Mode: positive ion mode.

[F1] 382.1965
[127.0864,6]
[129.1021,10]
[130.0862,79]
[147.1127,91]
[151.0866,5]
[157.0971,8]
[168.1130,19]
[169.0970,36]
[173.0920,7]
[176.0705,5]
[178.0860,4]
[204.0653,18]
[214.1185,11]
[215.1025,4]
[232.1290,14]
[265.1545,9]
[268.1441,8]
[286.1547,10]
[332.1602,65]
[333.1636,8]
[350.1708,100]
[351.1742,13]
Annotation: Neutral losses: CH4O to 350.1708. Tentative composition C18H28N3O6+.

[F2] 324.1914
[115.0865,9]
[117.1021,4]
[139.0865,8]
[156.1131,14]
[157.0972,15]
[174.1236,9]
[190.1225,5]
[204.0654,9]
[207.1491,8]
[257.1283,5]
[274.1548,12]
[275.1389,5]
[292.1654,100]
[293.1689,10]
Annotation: Neutral losses: CH4O to 292.1654. Fragments with one fitting formula: 174.1236 C7H16N3O2+, 157.0972 C7H13N2O2+, 156.1131 C7H14N3O+. Formula candidates: C16H26N3O4+ 0.32.

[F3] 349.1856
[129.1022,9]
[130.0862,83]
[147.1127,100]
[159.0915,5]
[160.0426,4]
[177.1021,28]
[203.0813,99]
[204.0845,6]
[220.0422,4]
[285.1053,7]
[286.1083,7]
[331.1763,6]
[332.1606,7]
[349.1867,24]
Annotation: Fragments with one fitting formula: 147.1127 C6H15N2O2+, 130.0862 C6H12NO2+, 129.1022 C6H13N2O+. Formula candidates: C17H25N4O4+ 0.76. Top candidate: [M+H]+ of C17H24N4O4.

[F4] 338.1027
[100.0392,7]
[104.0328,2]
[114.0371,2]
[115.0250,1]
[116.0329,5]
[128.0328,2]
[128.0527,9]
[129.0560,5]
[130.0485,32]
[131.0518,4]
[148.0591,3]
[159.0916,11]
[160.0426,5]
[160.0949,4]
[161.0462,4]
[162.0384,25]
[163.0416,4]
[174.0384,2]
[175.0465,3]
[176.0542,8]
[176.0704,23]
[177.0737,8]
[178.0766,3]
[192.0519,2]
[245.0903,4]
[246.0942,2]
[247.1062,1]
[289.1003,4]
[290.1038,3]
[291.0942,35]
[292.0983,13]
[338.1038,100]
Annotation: Fragments with one fitting formula: 159.0916 C10H11N2+, 100.0392 C4H6NO2+. Possible markers: 159.0916 (tryptophan immonium).

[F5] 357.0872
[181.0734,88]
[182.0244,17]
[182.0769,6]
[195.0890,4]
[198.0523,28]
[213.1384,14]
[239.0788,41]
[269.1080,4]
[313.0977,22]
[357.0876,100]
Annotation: Neutral losses: CO2 to 313.0977. Tentatively Penicillin G, CC1(C)SC2C(NC(=O)Cc3ccccc3)C(=O)N2C1C(=O)O or a related isomer (C16H18N2O4S, [M+Na]+). Class: Carboxylic acids and derivatives.
Candidates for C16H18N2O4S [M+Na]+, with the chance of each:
Penicillin G, CC1(C)SC2C(NC(=O)Cc3ccccc3)C(=O)N2C1C(=O)O (0.68)
benzylpenillic acid, CC1(C)SC2C(C(=O)O)N=C(Cc3ccccc3)N2C1C(=O)O (0.08)
CC1(C)SC(C2N=C(Cc3ccccc3)OC2=O)NC1C(=O)O (0.05)
Cc1ccc(C(=O)NC2C(=O)N3C2SC(C)(C)C3C(=O)O)cc1 (0.05)
COC1(N=Cc2ccccc2)C(=O)N2C(C(=O)O)C(C)(C)SC21 (0.05)
none of these (0.09)

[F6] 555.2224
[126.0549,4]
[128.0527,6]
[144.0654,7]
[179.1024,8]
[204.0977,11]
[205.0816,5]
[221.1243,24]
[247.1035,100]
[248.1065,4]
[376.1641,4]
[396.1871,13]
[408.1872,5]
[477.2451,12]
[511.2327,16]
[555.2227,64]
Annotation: Neutral losses: CO2 to 511.2327. Fragments with one fitting formula: 144.0654 C6H10NO3+.

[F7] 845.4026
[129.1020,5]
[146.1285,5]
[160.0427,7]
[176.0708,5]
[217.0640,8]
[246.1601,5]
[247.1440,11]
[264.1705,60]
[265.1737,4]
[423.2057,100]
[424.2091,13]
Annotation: C40H61N8O8S2+; most likely C20H30N4O4S as [2M+H]+. No structure assigned. This ion alone may not settle the call.

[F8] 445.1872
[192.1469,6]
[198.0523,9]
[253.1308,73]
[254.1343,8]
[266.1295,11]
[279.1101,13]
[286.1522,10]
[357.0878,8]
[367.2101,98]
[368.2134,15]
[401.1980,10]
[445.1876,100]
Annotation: Neutral losses: CO2 to 401.1980. C20H30N4NaO4S+; most likely C20H30N4O4S as [M+Na]+. No structure assigned. This ion alone may not settle the call.

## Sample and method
Organism: Mus musculus
MS platform: Q Exactive
Study design: Primary mouse neuronal cultures were fractionated by C18 reversed-phase chromatography and the collected fractions analysed by untargeted LC-MS/MS.
Material: primary neuronal culture
Method: Q Exactive, C18 reverse phase, ESI positive, data-dependent MS/MS
Extract: methanol-water (1:1), C18 fractions
Study: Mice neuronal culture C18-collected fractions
